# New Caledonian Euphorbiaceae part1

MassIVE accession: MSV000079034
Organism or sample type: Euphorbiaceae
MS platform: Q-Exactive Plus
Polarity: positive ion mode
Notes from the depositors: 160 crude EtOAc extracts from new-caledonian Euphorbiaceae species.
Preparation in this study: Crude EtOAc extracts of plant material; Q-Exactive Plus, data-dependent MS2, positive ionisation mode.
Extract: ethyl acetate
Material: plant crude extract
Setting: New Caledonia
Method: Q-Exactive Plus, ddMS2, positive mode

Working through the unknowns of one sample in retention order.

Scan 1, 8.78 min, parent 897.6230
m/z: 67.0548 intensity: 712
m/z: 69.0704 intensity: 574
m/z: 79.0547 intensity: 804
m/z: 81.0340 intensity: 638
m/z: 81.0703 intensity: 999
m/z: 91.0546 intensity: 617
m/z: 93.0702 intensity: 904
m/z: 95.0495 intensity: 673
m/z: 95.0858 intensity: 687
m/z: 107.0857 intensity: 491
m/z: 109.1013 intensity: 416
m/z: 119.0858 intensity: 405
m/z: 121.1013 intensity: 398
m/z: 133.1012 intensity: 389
Fragments with one fitting formula: 119.0858 C9H11+, 109.1013 C8H13+, 107.0857 C8H11+, 95.0858 C7H11+, 95.0495 C6H7O+, 93.0702 C7H9+, 91.0546 C7H7+, 81.0703 C6H9+, 81.0340 C5H5O+, 79.0547 C6H7+, 69.0704 C5H9+, 67.0548 C5H7+. No formula scored well. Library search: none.

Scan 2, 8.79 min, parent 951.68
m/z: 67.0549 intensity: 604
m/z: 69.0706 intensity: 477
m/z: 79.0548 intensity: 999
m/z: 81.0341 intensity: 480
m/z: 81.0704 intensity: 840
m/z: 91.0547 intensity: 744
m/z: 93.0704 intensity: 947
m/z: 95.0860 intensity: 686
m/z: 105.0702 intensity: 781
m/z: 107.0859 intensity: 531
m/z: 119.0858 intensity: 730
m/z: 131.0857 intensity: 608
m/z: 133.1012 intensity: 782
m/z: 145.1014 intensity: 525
Fragments with one fitting formula: 131.0857 C10H11+, 119.0858 C9H11+, 107.0859 C8H11+, 105.0702 C8H9+, 95.0860 C7H11+, 93.0704 C7H9+, 91.0547 C7H7+, 81.0704 C6H9+, 81.0341 C5H5O+, 79.0548 C6H7+, 69.0706 C5H9+, 67.0549 C5H7+. No formula scored well. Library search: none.

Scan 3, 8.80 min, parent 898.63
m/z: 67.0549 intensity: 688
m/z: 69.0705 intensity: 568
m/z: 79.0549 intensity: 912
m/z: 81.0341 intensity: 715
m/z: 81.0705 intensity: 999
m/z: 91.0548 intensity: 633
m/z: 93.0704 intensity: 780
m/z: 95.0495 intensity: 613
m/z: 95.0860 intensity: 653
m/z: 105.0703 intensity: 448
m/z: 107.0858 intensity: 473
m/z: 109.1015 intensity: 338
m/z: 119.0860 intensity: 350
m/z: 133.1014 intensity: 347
Fragments with one fitting formula: 119.0860 C9H11+, 109.1015 C8H13+, 107.0858 C8H11+, 105.0703 C8H9+, 95.0860 C7H11+, 95.0495 C6H7O+, 93.0704 C7H9+, 91.0548 C7H7+, 81.0705 C6H9+, 81.0341 C5H5O+, 79.0549 C6H7+, 69.0705 C5H9+, 67.0549 C5H7+. No formula scored well. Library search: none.

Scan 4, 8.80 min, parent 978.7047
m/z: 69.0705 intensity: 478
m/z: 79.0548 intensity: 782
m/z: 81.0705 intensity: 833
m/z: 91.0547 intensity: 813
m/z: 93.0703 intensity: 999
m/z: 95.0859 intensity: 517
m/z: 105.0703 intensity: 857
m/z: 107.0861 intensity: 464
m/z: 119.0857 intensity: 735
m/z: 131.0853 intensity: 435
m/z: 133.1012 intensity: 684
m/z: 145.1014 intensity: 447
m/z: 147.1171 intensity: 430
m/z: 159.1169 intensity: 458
Fragments with one fitting formula: 159.1169 C12H15+, 131.0853 C10H11+, 119.0857 C9H11+, 107.0861 C8H11+, 105.0703 C8H9+, 95.0859 C7H11+, 93.0703 C7H9+, 91.0547 C7H7+, 81.0705 C6H9+, 79.0548 C6H7+, 69.0705 C5H9+. No formula scored well. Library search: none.

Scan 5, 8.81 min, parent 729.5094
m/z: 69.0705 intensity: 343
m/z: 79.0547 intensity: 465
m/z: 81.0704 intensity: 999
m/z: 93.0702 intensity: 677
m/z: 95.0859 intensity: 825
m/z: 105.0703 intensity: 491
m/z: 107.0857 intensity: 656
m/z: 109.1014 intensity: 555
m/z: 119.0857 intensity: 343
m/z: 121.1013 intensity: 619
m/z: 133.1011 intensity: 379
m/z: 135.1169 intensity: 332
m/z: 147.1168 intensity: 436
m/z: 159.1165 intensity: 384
Fragments with one fitting formula: 159.1165 C12H15+, 119.0857 C9H11+, 109.1014 C8H13+, 107.0857 C8H11+, 105.0703 C8H9+, 95.0859 C7H11+, 93.0702 C7H9+, 81.0704 C6H9+, 79.0547 C6H7+, 69.0705 C5H9+. No formula scored well. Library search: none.

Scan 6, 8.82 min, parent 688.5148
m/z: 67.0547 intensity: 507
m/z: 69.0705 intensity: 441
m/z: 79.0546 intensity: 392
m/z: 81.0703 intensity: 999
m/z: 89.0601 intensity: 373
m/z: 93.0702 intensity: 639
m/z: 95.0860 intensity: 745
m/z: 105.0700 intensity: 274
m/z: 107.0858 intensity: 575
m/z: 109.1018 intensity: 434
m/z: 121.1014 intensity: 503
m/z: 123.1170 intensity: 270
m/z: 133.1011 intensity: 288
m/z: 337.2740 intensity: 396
Fragments with one fitting formula: 109.1018 C8H13+, 107.0858 C8H11+, 105.0700 C8H9+, 95.0860 C7H11+, 93.0702 C7H9+, 89.0601 C4H9O2+, 81.0703 C6H9+, 79.0546 C6H7+, 69.0705 C5H9+, 67.0547 C5H7+. No formula scored well. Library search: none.

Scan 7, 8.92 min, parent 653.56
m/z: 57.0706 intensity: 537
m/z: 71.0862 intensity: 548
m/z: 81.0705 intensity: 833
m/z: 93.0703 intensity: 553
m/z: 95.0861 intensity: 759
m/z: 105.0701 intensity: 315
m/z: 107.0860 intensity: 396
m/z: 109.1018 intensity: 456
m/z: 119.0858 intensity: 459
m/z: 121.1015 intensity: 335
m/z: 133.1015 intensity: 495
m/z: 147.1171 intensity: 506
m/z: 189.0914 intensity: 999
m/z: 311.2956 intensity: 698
Fragments with one fitting formula: 119.0858 C9H11+, 109.1018 C8H13+, 107.0860 C8H11+, 105.0701 C8H9+, 95.0861 C7H11+, 93.0703 C7H9+, 81.0705 C6H9+, 71.0862 C5H11+. No formula scored well. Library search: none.

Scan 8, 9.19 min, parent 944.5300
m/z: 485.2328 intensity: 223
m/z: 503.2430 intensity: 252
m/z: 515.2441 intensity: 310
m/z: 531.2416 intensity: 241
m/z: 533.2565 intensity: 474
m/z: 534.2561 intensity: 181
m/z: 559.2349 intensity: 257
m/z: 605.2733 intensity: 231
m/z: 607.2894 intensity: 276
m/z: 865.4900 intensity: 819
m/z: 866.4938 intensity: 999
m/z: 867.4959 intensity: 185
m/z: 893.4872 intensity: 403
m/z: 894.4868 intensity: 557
No formula scored well. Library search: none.

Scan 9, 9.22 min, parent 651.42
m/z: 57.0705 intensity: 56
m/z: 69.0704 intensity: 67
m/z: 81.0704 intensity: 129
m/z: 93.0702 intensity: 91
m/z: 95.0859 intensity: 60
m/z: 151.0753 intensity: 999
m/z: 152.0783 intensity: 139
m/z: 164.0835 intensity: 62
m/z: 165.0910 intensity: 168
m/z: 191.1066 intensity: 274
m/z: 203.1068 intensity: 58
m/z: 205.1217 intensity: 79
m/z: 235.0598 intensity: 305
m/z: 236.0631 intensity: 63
Fragments with one fitting formula: 95.0859 C7H11+, 93.0702 C7H9+, 81.0704 C6H9+, 69.0704 C5H9+, 57.0705 C4H9+. No formula scored well. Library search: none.

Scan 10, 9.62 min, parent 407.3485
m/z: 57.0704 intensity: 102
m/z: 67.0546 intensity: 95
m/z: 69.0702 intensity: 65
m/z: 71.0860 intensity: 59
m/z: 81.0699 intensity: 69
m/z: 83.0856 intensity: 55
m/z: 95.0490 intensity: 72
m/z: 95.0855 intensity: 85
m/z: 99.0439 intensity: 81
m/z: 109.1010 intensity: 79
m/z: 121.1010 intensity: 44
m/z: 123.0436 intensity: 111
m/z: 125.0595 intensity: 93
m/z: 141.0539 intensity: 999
Fragments with one fitting formula: 109.1010 C8H13+, 99.0439 C5H7O2+, 95.0855 C7H11+, 95.0490 C6H7O+, 83.0856 C6H11+, 81.0699 C6H9+, 71.0860 C5H11+, 69.0702 C5H9+, 67.0546 C5H7+, 57.0704 C4H9+. No formula scored well. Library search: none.

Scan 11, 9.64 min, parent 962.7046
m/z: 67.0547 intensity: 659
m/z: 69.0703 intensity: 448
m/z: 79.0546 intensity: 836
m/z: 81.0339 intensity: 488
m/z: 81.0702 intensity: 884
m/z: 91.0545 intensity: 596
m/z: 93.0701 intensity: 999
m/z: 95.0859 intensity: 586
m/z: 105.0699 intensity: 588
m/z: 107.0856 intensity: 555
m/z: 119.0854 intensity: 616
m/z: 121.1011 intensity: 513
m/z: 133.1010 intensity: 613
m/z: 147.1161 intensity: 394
Fragments with one fitting formula: 119.0854 C9H11+, 107.0856 C8H11+, 105.0699 C8H9+, 95.0859 C7H11+, 93.0701 C7H9+, 91.0545 C7H7+, 81.0702 C6H9+, 81.0339 C5H5O+, 79.0546 C6H7+, 69.0703 C5H9+, 67.0547 C5H7+. No formula scored well. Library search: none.

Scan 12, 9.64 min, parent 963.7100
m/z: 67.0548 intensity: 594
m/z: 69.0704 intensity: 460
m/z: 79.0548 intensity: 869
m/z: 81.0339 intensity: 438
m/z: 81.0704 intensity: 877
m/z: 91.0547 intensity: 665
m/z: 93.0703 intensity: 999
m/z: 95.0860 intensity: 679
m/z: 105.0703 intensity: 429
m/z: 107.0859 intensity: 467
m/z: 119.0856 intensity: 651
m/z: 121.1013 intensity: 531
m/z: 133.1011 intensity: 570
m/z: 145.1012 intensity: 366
Fragments with one fitting formula: 119.0856 C9H11+, 107.0859 C8H11+, 105.0703 C8H9+, 95.0860 C7H11+, 93.0703 C7H9+, 91.0547 C7H7+, 81.0704 C6H9+, 81.0339 C5H5O+, 79.0548 C6H7+, 69.0704 C5H9+, 67.0548 C5H7+. No formula scored well. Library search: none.

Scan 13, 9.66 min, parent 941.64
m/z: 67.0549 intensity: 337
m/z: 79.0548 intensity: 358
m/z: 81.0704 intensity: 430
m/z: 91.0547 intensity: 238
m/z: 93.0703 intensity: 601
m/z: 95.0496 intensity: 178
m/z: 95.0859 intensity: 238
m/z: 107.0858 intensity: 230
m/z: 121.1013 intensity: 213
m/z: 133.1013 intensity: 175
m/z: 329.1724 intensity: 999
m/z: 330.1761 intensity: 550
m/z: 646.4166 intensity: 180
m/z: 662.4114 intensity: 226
Fragments with one fitting formula: 107.0858 C8H11+, 95.0859 C7H11+, 95.0496 C6H7O+, 93.0703 C7H9+, 91.0547 C7H7+, 81.0704 C6H9+, 79.0548 C6H7+, 67.0549 C5H7+. No formula scored well. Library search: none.

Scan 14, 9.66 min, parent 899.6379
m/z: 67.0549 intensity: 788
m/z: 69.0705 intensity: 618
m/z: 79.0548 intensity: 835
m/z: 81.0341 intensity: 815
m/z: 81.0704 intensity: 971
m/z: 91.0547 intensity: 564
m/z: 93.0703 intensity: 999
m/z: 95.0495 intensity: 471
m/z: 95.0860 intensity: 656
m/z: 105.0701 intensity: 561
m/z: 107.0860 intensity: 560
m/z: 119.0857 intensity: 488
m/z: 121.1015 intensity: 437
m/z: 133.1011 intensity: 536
Fragments with one fitting formula: 119.0857 C9H11+, 107.0860 C8H11+, 105.0701 C8H9+, 95.0860 C7H11+, 95.0495 C6H7O+, 93.0703 C7H9+, 91.0547 C7H7+, 81.0704 C6H9+, 81.0341 C5H5O+, 79.0548 C6H7+, 69.0705 C5H9+, 67.0549 C5H7+. No formula scored well. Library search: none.

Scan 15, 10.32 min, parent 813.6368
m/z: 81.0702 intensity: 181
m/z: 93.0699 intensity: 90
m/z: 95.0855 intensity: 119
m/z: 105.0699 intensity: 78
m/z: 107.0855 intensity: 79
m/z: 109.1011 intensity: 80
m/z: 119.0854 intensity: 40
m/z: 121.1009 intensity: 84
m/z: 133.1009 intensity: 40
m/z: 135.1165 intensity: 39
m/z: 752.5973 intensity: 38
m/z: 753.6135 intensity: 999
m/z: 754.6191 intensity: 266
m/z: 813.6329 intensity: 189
Fragments with one fitting formula: 109.1011 C8H13+, 107.0855 C8H11+, 105.0699 C8H9+, 95.0855 C7H11+, 93.0699 C7H9+, 81.0702 C6H9+. No formula scored well. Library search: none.

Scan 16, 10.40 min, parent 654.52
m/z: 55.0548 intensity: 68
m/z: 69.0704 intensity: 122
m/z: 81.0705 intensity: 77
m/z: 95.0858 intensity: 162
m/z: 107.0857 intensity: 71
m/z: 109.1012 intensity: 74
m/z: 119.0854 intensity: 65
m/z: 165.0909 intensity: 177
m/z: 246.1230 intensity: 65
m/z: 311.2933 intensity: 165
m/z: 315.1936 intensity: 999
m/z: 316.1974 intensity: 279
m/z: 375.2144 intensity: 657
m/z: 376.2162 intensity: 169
Fragments with one fitting formula: 119.0854 C9H11+, 109.1012 C8H13+, 107.0857 C8H11+, 95.0858 C7H11+, 81.0705 C6H9+, 69.0704 C5H9+, 55.0548 C4H7+. No formula scored well. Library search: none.

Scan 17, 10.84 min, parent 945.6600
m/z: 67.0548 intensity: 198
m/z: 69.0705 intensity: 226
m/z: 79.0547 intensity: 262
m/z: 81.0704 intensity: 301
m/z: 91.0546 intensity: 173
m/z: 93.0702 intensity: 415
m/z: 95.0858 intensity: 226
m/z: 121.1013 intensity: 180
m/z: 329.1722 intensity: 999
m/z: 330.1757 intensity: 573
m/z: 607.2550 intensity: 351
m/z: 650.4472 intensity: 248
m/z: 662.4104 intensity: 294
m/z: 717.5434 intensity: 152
Fragments with one fitting formula: 95.0858 C7H11+, 93.0702 C7H9+, 91.0546 C7H7+, 81.0704 C6H9+, 79.0547 C6H7+, 69.0705 C5H9+, 67.0548 C5H7+. No formula scored well. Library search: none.

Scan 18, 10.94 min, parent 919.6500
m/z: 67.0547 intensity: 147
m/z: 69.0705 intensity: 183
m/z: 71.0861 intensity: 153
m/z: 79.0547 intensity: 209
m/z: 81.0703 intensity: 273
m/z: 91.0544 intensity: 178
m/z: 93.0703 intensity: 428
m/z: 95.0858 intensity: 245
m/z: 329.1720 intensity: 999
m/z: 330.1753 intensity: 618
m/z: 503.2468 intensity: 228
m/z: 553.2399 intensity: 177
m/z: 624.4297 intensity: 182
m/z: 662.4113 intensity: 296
Fragments with one fitting formula: 95.0858 C7H11+, 93.0703 C7H9+, 91.0544 C7H7+, 81.0703 C6H9+, 79.0547 C6H7+, 71.0861 C5H11+, 69.0705 C5H9+, 67.0547 C5H7+. No formula scored well. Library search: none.
